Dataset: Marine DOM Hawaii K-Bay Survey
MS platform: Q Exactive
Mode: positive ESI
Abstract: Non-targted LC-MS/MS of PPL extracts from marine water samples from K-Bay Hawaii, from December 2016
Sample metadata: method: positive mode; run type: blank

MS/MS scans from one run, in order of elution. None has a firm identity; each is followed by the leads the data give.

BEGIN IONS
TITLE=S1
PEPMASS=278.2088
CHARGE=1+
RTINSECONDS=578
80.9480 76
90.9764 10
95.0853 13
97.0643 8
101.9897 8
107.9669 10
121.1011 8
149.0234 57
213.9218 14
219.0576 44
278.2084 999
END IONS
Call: Tentative composition C15H29NNaO2+. Another ion of the same compound would help confirm this.

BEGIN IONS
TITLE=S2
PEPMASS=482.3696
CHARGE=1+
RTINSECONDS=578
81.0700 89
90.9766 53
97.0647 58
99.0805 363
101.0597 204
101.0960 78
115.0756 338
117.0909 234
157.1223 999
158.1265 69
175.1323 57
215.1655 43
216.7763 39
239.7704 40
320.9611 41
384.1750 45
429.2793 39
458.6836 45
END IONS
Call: Peaks explained: 157.1223 C9H17O2+, 115.0756 C6H11O2+, 99.0805 C6H11O+. Likely formula C24H48O8 ([M+NH4]+, ion C24H52NO8+). Class: Organooxygen compounds. Estimated probability 0.84.
Candidates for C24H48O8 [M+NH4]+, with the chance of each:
C=CCOCC(C)OCC(C)OCC(C)OCC(C)OCC(C)OCC(C)OCC(C)O (in silico), p=18%
C=CCOC(C)COC(C)COC(C)COC(C)COC(C)COC(C)COC(C)CO (in silico), p=3%
something else, p=79%

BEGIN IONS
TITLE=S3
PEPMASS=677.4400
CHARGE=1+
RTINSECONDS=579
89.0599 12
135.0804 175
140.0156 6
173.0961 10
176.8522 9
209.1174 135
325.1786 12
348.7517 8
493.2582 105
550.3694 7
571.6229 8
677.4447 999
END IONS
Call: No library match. Candidate ion formulas, none certain: C42H61O7+, score 0.63. If right, neutral C42H60O7, [M+H]+. If C42H61O7+: fragment formulas: 493.2582 C30H37O6+, 209.1174 C12H17O3+, 135.0804 C9H11O+.

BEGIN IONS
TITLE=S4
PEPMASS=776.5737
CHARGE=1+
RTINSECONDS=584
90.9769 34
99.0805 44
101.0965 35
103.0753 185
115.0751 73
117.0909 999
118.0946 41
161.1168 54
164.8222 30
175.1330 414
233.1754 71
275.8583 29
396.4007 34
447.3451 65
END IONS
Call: Likely formula C38H78O14 ([M+NH4]+, ion C38H82NO14+). Estimated probability 0.76.
Candidates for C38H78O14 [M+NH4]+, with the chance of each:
CCOCC(O)COC(C)COC(C)COC(C)COC(C)COC(C)COC(C)COC(C)COC(C)COC(C)COC(C)COC(C)CO, p=13%
CC(O)COC(C)COC(C)COC(C)COC(C)COC(C)COC(C)COC(C)COC(C)COC(C)COC(C)COC(C)COCCO (in silico), p=8%
CC(CO)OCC(C)OCC(C)OCC(C)OCC(C)OCC(C)OCC(C)OCC(C)OCC(C)OCC(C)OCC(C)OCC(C)OCCO (in silico), p=6%
something else, p=73%

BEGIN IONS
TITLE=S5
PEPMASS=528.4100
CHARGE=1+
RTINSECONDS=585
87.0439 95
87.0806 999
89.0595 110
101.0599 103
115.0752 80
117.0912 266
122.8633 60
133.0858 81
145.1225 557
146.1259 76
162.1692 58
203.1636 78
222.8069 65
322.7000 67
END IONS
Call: Peaks explained: 145.1225 C8H17O2+, 117.0912 C6H13O2+, 87.0806 C5H11O+. Tentative composition C26H58NO9+. Estimated probability 0.64.

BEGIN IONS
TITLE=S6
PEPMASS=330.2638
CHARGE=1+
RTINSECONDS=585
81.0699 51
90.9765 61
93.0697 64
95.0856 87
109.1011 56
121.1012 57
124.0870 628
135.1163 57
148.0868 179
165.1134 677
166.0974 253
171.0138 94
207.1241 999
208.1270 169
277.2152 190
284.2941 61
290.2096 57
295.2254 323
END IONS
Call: Main product ions: 277.2152 C18H29O2+, 95.0856 C7H11+. Tentative composition C18H36NO4+.

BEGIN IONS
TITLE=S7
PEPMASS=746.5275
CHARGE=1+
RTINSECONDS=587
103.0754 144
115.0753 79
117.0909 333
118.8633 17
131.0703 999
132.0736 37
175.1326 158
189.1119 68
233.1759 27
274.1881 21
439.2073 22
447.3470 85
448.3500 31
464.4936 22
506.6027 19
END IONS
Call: Assigned ions: 131.0703 C6H11O3+, 117.0909 C6H13O2+. Likely formula C36H72O14 ([M+NH4]+, ion C36H76NO14+). Estimated probability 0.74.
Candidates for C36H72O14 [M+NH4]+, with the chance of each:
CC(O)COC(C)COC(C)COC(C)COC(C)COC(C)COC(C)COC(C)COC(C)COC(C)COC(C)COC(C)C(=O)O (in silico), p=10%
CC(O)COC(C)COC(C)COC(C)COC(C)COC(C)COC(C)COC(C)COC(C)COC(C)COC(C)COCCC(=O)O, p=5%
something else, p=85%

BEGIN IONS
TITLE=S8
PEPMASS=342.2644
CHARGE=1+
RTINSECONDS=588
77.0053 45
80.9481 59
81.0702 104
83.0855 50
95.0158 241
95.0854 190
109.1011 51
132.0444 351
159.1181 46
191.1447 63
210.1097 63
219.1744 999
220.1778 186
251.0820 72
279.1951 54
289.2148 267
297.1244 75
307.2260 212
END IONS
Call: Fragments: 307.2260 C19H31O3+, 279.1951 C17H27O3+, 132.0444 C8H6NO+, 109.1011 C8H13+, 95.0854 C7H11+, 81.0702 C6H9+. Tentative composition C19H36NO4+. Some main peaks are unassigned, so the spectrum may be mixed.

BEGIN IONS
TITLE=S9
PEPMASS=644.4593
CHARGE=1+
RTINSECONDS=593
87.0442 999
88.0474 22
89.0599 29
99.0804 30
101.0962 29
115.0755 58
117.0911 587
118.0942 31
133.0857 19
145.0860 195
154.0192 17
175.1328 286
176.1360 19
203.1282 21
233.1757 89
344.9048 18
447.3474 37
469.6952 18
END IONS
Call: Likely formula C31H62O12 ([M+NH4]+, ion C31H66NO12+). Estimated probability 0.86.

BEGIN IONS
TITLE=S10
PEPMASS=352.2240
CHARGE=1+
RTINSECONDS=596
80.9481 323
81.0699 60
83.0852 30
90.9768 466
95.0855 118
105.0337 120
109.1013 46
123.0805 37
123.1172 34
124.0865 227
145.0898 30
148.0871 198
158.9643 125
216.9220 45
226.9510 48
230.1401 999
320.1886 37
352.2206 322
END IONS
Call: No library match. No formula scored well. Small ions: 148.0871 C8H10N3+, 124.0865 C6H10N3+, 95.0855 C7H11+, 81.0699 C6H9+.

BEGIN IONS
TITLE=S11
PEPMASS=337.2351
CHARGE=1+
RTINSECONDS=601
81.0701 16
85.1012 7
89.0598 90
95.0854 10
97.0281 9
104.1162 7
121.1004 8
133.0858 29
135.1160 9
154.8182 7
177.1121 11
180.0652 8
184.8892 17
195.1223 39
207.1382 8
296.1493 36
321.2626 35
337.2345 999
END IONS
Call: Tentative composition C18H34NaO4+. This spectrum alone may not be enough to confirm it. Estimated probability 0.67.

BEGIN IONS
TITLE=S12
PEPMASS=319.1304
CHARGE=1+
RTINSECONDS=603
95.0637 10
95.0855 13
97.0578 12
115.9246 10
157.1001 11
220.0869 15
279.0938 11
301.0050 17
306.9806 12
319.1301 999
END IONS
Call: Ion formula C19H20NaO3+; adduct and structure open. Another ion of the same compound would help confirm this.

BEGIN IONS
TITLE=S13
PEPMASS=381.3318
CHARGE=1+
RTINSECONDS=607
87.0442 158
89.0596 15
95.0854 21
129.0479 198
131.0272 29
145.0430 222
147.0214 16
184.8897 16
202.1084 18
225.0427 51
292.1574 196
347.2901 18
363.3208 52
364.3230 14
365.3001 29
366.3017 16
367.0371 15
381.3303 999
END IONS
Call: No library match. No formula scored well. Precursor loses H2O to 363.3208. Small ions: 95.0854 C7H11+, 89.0596 C4H9O2+, 87.0442 C4H7O2+.

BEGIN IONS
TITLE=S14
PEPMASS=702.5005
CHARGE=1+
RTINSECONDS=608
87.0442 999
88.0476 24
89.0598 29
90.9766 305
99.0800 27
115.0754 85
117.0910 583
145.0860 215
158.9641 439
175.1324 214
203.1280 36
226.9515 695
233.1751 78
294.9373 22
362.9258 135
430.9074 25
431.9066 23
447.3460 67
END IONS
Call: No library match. No formula scored well. Small ions: 145.0860 C7H13O3+, 117.0910 C6H13O2+, 115.0754 C6H11O2+, 87.0442 C4H7O2+.

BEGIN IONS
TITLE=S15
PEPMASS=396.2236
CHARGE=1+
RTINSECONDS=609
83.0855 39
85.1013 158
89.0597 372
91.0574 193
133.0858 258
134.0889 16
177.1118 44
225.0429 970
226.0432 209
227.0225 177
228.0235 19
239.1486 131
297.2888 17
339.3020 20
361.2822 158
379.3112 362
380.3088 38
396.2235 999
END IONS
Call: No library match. No formula scored well. Small ions: 89.0597 C4H9O2+, 85.1013 C6H13+. Commonly read as 89.0597 (polyethylene glycol unit), though other structures fit.
